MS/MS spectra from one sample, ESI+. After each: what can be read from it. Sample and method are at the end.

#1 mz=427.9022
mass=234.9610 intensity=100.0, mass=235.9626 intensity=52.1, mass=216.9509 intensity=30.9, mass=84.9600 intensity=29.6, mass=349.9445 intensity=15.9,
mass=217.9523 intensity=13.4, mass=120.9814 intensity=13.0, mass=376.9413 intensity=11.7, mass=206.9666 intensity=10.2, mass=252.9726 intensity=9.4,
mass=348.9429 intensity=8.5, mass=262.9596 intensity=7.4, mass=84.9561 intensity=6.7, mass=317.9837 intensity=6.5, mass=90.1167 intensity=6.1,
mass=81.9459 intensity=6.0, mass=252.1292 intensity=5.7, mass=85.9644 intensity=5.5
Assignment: Reads as inorganic or metal-containing ion. Eluted at 100 s.

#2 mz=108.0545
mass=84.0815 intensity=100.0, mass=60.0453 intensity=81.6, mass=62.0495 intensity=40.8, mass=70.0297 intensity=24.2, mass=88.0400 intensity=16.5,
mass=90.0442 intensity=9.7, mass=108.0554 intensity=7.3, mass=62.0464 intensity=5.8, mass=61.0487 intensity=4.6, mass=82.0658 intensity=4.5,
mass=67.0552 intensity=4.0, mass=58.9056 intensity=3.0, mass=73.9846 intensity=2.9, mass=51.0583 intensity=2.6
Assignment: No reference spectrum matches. No formula scored well. Losses from the precursor: CH2O2 to 62.0495. Eluted at 114 s.

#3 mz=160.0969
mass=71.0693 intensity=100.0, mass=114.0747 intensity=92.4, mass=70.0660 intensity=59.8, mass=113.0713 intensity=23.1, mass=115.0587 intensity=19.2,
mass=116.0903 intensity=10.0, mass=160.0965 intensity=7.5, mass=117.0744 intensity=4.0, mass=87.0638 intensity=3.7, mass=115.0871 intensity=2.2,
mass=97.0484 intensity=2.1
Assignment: Tentative composition C7H14NO3+. Eluted at 115 s.

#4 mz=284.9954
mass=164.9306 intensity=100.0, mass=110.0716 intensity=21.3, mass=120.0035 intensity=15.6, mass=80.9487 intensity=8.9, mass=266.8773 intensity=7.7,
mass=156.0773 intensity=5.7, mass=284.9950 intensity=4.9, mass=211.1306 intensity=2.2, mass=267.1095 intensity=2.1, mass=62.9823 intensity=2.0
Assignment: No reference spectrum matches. No formula scored well. Eluted at 112 s.

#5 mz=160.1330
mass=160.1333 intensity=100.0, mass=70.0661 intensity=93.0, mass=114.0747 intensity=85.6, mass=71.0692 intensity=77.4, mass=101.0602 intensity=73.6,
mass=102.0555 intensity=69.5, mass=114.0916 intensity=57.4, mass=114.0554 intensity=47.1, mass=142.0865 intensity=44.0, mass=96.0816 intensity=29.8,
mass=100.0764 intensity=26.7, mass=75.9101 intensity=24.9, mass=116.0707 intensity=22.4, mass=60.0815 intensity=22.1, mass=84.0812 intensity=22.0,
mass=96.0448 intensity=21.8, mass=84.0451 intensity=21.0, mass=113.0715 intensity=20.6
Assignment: The ion is C8H18NO2+. A better scan would help confirm this. Eluted at 125 s.
Annotated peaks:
  60.0815 = C3H10N+
  70.0661 = C4H8N+ (loss of C4H10O2)
  84.0451 = C4H6NO+ (loss of C4H12O)
  84.0812 = C5H10N+ (loss of C3H8O2)
  96.0816 = C6H10N+ (loss of C2H8O2)
  100.0764 = C5H10NO+ (loss of C3H8O)
  101.0602 = C5H9O2+ (loss of C3H9N)
  102.0555 = C4H8NO2+ (loss of C4H10)
  114.0916 = C6H12NO+ (loss of C2H6O)
  116.0707 = C5H10NO2+ (loss of C3H8)
  160.1333 = C8H18NO2+ precursor

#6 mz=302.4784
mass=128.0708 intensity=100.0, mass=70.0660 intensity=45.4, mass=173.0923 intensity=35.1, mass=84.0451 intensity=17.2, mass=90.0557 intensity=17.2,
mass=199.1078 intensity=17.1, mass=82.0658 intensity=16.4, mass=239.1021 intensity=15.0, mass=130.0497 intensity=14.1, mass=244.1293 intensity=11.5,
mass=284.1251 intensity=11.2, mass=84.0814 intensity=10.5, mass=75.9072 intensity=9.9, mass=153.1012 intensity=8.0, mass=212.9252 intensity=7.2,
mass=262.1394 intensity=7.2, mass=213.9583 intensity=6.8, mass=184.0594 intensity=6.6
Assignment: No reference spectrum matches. No formula scored well. Fragments with one fitting formula: 90.0557 C3H8NO2+, 84.0814 C5H10N+, 84.0451 C4H6NO+, 82.0658 C5H8N+. Eluted at 127 s.

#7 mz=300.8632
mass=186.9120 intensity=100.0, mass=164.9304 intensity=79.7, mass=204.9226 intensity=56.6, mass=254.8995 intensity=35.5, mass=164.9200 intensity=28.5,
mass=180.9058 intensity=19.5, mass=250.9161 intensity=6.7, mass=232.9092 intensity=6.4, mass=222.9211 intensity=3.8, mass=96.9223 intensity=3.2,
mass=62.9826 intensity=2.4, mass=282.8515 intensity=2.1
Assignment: Reads as inorganic or metal-containing ion. Eluted at 111 s.

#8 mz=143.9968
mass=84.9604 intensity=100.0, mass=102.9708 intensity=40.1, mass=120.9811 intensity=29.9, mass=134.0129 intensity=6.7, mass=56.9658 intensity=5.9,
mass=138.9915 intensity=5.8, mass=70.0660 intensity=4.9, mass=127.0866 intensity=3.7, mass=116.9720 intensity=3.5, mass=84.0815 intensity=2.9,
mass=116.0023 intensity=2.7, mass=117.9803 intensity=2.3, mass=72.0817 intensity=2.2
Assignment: Reads as calcium adduct ion (CaC4H5N2Na+). Eluted at 103 s.

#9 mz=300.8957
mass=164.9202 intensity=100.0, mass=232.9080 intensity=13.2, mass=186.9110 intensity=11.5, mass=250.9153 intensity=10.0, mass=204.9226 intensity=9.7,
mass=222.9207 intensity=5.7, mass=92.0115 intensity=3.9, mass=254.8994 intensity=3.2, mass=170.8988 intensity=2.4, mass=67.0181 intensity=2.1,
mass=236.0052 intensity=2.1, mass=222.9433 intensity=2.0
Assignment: Reads as inorganic or metal-containing ion. Eluted at 109 s.

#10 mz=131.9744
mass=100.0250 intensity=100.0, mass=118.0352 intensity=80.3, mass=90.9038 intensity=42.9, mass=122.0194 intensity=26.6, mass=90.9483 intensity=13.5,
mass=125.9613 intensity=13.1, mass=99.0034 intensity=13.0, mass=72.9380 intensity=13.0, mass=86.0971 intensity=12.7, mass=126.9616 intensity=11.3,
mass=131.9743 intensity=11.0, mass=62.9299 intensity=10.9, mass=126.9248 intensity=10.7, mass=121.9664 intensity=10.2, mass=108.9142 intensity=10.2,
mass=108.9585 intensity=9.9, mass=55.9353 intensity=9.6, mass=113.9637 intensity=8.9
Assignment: Reads as inorganic or metal-containing ion. A better scan would help confirm this. Eluted at 96 s.

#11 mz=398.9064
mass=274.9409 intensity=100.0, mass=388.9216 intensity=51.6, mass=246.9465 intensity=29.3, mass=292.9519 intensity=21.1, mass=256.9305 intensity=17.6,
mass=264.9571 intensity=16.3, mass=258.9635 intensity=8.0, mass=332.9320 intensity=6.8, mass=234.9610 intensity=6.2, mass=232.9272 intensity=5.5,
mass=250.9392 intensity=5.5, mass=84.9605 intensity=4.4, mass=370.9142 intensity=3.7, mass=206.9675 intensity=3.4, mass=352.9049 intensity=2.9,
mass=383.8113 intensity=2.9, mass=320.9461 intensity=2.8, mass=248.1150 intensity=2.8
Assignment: Reads as inorganic or metal-containing ion. Eluted at 100 s.

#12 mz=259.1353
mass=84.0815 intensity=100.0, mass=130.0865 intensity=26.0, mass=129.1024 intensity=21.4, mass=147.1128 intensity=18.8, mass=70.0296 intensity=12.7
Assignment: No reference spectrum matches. No formula scored well. Eluted at 97 s.

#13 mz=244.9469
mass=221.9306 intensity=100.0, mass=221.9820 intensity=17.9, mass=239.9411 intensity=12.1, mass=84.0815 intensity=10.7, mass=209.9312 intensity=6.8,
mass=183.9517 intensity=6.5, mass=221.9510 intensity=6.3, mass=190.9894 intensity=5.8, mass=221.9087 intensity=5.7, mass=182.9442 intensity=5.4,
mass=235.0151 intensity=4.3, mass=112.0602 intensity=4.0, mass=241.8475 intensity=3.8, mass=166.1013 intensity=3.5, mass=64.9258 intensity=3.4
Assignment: Reads as inorganic or metal-containing ion. Eluted at 98 s.

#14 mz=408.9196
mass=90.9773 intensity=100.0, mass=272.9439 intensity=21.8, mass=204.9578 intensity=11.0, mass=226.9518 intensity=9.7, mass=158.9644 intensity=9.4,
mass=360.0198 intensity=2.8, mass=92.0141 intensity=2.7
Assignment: Reads as inorganic or metal-containing ion. Eluted at 108 s.

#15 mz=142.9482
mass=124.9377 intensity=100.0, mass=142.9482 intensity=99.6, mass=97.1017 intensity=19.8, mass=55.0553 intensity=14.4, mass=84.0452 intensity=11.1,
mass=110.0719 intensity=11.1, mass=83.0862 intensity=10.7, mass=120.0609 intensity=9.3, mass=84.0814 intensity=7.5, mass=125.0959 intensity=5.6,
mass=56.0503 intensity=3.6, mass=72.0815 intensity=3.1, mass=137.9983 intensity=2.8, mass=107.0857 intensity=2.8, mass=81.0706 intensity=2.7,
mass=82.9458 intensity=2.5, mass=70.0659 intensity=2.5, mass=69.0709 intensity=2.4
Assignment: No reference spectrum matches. No formula scored well. Losses from the precursor: H2O to 124.9377. Eluted at 114 s.

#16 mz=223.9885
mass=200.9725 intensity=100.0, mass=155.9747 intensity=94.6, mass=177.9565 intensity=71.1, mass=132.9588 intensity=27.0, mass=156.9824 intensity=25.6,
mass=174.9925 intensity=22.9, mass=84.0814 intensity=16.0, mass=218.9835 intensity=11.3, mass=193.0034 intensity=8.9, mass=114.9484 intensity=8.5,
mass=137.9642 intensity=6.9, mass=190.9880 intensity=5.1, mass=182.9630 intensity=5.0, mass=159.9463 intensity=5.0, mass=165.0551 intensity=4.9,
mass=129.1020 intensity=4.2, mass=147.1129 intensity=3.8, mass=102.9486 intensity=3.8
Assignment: Reads as inorganic or metal-containing ion. Eluted at 96 s.

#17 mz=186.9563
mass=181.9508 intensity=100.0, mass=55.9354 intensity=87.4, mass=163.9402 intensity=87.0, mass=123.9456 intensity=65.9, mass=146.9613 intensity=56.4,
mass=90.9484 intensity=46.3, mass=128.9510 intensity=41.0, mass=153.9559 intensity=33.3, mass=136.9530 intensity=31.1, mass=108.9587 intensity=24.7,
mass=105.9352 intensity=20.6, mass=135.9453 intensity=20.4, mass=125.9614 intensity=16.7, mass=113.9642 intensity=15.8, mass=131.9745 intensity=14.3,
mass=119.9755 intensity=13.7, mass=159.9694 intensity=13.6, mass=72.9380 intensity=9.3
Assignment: Reads as inorganic or metal-containing ion. Eluted at 95 s.

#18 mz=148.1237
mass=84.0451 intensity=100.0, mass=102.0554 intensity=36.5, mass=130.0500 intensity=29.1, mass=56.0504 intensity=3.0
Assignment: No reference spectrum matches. No formula scored well. Eluted at 119 s.

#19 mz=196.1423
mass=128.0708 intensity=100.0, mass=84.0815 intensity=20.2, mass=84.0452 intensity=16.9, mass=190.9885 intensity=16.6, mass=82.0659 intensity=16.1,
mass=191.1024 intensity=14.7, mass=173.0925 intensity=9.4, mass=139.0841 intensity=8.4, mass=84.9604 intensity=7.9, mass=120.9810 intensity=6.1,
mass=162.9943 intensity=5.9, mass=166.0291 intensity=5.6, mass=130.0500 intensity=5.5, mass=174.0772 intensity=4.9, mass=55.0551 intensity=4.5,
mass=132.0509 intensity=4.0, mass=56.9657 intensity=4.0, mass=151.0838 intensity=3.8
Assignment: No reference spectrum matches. No formula scored well. Fragments with one fitting formula: 84.0815 C5H10N+. Eluted at 107 s.

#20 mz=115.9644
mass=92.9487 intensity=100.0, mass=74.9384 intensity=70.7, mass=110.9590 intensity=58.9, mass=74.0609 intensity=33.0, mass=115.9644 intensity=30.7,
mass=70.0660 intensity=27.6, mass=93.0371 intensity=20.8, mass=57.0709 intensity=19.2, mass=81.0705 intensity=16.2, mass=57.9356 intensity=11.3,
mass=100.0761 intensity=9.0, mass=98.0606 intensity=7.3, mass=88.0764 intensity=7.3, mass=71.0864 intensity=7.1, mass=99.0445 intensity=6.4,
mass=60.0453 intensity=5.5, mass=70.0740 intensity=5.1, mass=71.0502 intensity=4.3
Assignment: Reads as inorganic or metal-containing ion. Eluted at 95 s.

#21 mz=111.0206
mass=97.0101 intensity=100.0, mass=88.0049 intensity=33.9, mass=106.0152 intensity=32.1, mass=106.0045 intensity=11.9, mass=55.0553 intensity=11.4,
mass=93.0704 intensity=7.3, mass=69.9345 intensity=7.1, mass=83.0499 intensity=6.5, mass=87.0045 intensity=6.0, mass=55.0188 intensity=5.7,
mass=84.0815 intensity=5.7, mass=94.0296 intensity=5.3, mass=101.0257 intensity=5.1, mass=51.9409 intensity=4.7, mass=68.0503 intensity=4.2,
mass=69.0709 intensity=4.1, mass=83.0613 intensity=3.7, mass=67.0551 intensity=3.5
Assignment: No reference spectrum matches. No formula scored well. Eluted at 95 s.

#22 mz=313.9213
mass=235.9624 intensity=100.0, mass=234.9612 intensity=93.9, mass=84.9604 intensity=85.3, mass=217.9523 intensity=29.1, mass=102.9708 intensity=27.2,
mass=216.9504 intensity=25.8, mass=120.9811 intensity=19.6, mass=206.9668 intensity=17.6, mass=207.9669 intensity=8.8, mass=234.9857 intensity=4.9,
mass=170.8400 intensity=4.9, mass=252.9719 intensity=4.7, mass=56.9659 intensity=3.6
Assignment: Reads as inorganic or metal-containing ion. Eluted at 101 s.

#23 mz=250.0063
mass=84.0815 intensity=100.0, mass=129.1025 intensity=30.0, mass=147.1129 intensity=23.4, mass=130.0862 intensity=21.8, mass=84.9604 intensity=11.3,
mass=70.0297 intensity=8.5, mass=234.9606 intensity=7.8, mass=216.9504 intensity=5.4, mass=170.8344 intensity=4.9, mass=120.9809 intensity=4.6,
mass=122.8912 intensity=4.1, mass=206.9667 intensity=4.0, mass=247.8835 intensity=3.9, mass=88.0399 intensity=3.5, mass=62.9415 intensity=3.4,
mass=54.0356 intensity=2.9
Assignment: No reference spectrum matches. No formula scored well. Eluted at 104 s.

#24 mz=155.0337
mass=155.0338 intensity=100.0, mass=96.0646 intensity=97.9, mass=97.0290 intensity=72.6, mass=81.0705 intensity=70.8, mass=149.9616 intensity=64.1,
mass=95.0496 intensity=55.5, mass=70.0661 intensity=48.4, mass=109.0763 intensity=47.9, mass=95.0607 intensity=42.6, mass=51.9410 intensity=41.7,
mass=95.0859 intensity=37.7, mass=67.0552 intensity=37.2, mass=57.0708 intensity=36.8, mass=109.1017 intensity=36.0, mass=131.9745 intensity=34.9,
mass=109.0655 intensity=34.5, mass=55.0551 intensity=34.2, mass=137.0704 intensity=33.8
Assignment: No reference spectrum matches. No formula scored well. Fragments with one fitting formula: 97.0290 C5H5O2+, 95.0496 C6H7O+. Eluted at 126 s.

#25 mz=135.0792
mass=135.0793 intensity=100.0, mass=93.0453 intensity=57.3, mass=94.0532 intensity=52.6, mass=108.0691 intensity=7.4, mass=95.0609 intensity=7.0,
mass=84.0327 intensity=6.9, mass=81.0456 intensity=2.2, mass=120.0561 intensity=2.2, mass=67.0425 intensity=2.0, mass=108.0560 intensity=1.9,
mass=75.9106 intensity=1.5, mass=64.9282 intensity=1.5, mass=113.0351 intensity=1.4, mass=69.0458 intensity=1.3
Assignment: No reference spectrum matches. No formula scored well. Losses from the precursor: HCN to 108.0691. Fragments with one fitting formula: 95.0609 C5H7N2+, 93.0453 C5H5N2+. Eluted at 92 s.

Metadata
Acquired on: Q Exactive
Material: sewage sludge
Method: iterative inclusion list acquisition
Study: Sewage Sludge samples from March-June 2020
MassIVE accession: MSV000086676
